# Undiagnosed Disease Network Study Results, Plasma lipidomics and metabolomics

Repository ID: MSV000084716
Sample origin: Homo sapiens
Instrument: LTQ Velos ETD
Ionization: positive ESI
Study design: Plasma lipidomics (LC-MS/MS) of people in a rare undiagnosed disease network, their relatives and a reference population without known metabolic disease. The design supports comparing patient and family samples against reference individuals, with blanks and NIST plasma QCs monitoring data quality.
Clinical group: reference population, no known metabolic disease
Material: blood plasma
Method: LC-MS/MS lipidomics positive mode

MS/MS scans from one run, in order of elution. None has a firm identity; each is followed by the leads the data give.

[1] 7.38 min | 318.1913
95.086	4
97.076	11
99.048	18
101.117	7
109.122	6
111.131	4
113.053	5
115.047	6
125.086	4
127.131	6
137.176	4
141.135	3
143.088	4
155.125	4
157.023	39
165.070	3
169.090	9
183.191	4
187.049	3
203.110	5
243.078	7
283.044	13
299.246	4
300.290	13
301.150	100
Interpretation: Ion formula C15H28NO6+; adduct and structure open. This scan alone may not settle the call.

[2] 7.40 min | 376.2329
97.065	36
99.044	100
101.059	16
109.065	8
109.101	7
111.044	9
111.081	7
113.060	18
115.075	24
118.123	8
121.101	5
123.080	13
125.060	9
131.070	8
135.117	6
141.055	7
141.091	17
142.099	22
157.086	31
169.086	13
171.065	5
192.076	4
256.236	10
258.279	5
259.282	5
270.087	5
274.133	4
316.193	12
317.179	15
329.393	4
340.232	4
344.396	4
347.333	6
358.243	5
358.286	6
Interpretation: Formula candidates: C18H34NO7+ 0.71. Under C18H34NO7+: peaks explained: 171.065 C8H11O4+, 169.086 C9H13O3+, 157.086 C8H13O3+, 141.091 C8H13O2+, 141.055 C7H9O3+, 135.117 C10H15+, 131.070 C6H11O3+, 125.060 C7H9O2+, 123.080 C8H11O+, 121.101 C9H13+, 115.075 C6H11O2+, 113.060 C6H9O2+, 111.081 C7H11O+, 111.044 C6H7O2+, 109.101 C8H13+, 109.065 C7H9O+, 101.059 C5H9O2+, 99.044 C5H7O2+, 97.065 C6H9O+. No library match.

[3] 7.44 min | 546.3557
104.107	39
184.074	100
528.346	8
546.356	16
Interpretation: Likely the lipid LPC 20:3 (C28H52NO7P, [M+H]+). Confidence 0.72.
Peaks: 104.107 C5H14NO+ | 184.074 C5H15NO4P+ | 528.346 C28H51NO6P+ loss of H2O | 546.356 precursor

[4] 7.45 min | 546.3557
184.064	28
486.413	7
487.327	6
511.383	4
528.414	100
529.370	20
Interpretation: Ion formula C28H53NO7P+; adduct and structure open. This scan alone may not settle the call. Much of the strong signal is not assigned to this ion.

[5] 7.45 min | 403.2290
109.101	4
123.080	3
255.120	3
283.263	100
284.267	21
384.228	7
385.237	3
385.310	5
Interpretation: Formula candidates: C24H35O3S+ 0.09. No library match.

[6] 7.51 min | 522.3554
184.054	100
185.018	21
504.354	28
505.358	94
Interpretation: Ion formula probably C26H53NO7P+. This scan alone may not settle the call. Much of the strong signal is not assigned to this ion.

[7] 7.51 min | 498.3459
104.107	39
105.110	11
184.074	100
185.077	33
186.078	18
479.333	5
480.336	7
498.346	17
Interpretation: Ion formula C24H51NO7P+; adduct and structure open. Likely class: Glycerophospholipids. The selected precursor is its M+2 isotope peak. Confidence 0.93.

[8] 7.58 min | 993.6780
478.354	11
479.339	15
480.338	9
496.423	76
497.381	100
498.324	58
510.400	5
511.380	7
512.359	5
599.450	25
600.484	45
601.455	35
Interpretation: Ion formula probably C48H101N2O14P2+. The selected precursor is its M+2 isotope peak. Confidence 0.68.
